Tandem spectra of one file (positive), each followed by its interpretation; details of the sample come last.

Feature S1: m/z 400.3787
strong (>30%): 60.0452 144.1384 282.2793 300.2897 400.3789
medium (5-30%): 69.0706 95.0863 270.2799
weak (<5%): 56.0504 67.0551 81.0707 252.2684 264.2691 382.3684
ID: Likely formula C24H49NO3 ([M+H]+, ion C24H50NO3+). Estimated probability 0.80. RT = 5.9 min.
Peaks:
- 60.0452: C2H6NO+
- 69.0706: C5H9+
- 81.0707: C6H9+
- 95.0863: C7H11+
- 144.1384: C8H18NO+
- 270.2799: C17H36NO+
- 282.2793: C18H36NO+
- 300.2897: C18H38NO2+
- 400.3789: C24H50NO3+ (precursor)

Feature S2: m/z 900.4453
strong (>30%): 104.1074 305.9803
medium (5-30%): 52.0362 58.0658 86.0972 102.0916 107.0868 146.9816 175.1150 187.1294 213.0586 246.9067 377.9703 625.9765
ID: Fragments with one fitting formula: 104.1074 C5H14NO+, 102.0916 C5H12NO+, 86.0972 C5H12N+, 58.0658 C3H8N+. Commonly read as 104.1074 (choline), 86.0972 (leucine or isoleucine immonium), though other structures fit. RT = 6.6 min

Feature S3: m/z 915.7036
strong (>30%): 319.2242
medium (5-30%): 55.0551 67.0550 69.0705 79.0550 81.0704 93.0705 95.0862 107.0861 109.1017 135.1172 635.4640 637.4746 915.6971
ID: Likely formula C57H96O7 ([M+Na]+, ion C57H96NaO7+). Estimated probability 0.75. RT = 8.5 min.
Peaks:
- 55.0551: C4H7+
- 67.0550: C5H7+
- 69.0705: C5H9+
- 79.0550: C6H7+
- 81.0704: C6H9+
- 93.0705: C7H9+
- 95.0862: C7H11+
- 107.0861: C8H11+
- 109.1017: C8H13+
- 135.1172: C10H15+
- 319.2242: C18H32NaO3+
- 635.4640: C39H64NaO5+
- 915.6971: C57H96NaO7+ (precursor)

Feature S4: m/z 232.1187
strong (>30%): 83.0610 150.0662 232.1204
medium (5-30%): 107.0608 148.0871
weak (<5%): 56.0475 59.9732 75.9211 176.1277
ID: Fragments with one fitting formula: 148.0871 C8H10N3+, 107.0608 C6H7N2+, 83.0610 C4H7N2+. Formula candidates: C11H14N5O+ (score 0.16, explains 77%). RT = 8.4 min

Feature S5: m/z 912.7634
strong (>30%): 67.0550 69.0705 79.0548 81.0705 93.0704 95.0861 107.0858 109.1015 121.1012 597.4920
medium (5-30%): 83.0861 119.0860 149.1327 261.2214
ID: Fragments with one fitting formula: 149.1327 C11H17+, 121.1012 C9H13+, 119.0860 C9H11+, 109.1015 C8H13+, 107.0858 C8H11+, 95.0861 C7H11+, 93.0704 C7H9+, 83.0861 C6H11+, 81.0705 C6H9+, 79.0548 C6H7+, 69.0705 C5H9+, 67.0550 C5H7+. RT = 8.7 min

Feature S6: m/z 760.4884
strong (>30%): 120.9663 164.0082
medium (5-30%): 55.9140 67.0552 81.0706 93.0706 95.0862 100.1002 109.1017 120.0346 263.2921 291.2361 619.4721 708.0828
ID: Likely formula C41H72NO8P ([M+Na]+, ion C41H72NNaO8P+). Likely class: Glycerophospholipids. Estimated probability 0.78. RT = 6.0 min.
Peaks:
- 67.0552: C5H7+
- 81.0706: C6H9+
- 93.0706: C7H9+
- 95.0862: C7H11+
- 109.1017: C8H13+
- 164.0082: C2H8NNaO4P+

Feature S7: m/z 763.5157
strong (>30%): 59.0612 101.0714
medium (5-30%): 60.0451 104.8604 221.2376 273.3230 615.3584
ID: Fragments with one fitting formula: 101.0714 C4H9N2O+, 60.0451 C2H6NO+, 59.0612 C2H7N2+. RT = 8.4 min

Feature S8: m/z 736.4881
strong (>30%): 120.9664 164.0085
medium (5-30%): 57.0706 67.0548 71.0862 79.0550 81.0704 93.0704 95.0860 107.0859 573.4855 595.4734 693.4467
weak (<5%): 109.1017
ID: Ion formula C39H72NNaO8P+; adduct and structure open. Likely class: Glycerophospholipids. Estimated probability 0.92. RT = 7.0 min.
Peaks:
- 57.0706: C4H9+
- 67.0548: C5H7+
- 71.0862: C5H11+
- 79.0550: C6H7+
- 81.0704: C6H9+
- 93.0704: C7H9+
- 95.0860: C7H11+
- 107.0859: C8H11+
- 109.1017: C8H13+
- 164.0085: C2H8NNaO4P+
- 573.4855: C35H66NaO4+
- 693.4467: C37H67NaO8P+ loss of C2H5N

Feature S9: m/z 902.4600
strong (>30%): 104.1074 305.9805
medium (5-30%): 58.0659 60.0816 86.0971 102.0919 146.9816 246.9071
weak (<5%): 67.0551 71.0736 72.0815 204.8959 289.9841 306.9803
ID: Fragments with one fitting formula: 104.1074 C5H14NO+, 102.0919 C5H12NO+, 86.0971 C5H12N+, 60.0816 C3H10N+, 58.0659 C3H8N+. Commonly read as 104.1074 (choline), 86.0971 (leucine or isoleucine immonium), though other structures fit. RT = 7.4 min

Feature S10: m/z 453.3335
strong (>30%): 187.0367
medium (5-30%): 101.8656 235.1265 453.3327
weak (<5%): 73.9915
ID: Best ion formula, uncertain: C28H46NaO3+. Another ion of the same compound would help confirm this. Estimated probability 0.75. RT = 7.8 min.
Peaks:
- 187.0367: C9H8NaO3+
- 453.3327: C28H46NaO3+ (precursor)

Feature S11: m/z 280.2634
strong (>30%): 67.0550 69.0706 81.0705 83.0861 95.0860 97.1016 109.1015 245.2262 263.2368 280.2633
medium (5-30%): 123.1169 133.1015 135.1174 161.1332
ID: A weak lead: FA 18:2 amide, C18H33NO, [M+H]+. Estimated probability 0.66. RT = 6.0 min.
Peaks:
- 67.0550: C5H7+
- 69.0706: C5H9+
- 81.0705: C6H9+
- 83.0861: C6H11+
- 95.0860: C7H11+
- 97.1016: C7H13+
- 109.1015: C8H13+
- 123.1169: C9H15+
- 133.1015: C10H13+
- 135.1174: C10H15+
- 245.2262: C18H29+ loss of H2O + NH3
- 263.2368: C18H31O+ loss of NH3
- 280.2633: C18H34NO+ (precursor)

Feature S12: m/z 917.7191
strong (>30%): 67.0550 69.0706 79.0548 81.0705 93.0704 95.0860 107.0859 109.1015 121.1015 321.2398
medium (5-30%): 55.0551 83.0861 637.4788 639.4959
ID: Best ion formula, uncertain: C57H98NaO7+. RT = 8.8 min.
Peaks:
- 55.0551: C4H7+
- 67.0550: C5H7+
- 69.0706: C5H9+
- 79.0548: C6H7+
- 81.0705: C6H9+
- 83.0861: C6H11+
- 93.0704: C7H9+
- 95.0860: C7H11+
- 107.0859: C8H11+
- 109.1015: C8H13+
- 121.1015: C9H13+
- 321.2398: C18H34NaO3+
- 639.4959: C39H68NaO5+

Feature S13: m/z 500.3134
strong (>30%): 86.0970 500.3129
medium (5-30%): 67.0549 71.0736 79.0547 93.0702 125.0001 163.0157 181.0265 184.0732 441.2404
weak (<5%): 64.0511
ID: A weak lead: LPC 18:3, C26H48NO7P, [M+H-H2O]+. Estimated probability 0.51. RT = 6.6 min.
Peaks:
- 67.0549: C5H7+
- 79.0547: C6H7+
- 86.0970: C5H12N+
- 93.0702: C7H9+
- 125.0001: C2H6O4P+
- 163.0157: C5H8O4P+
- 181.0265: C5H10O5P+
- 184.0732: C5H15NO4P+
- 441.2404: C23H38O6P+ loss of C3H9N
- 500.3129: C26H47NO6P+ (precursor)

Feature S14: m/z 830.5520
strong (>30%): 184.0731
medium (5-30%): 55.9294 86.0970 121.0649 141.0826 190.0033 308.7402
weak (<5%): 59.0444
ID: Best ion formula, uncertain: C44H81NO11P+. Estimated probability 0.61. RT = 6.5 min.
Peaks:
- 86.0970: C5H12N+
- 121.0649: C8H9O+
- 184.0731: C5H15NO4P+

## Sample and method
Source given for the study: Homo sapiens
Acquired on: Q Exactive
Method: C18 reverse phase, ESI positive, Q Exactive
Extract: methanol-water (1:1)
Dataset: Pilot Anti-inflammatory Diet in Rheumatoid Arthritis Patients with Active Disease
Keywords: rheumatoid arthritis, diet
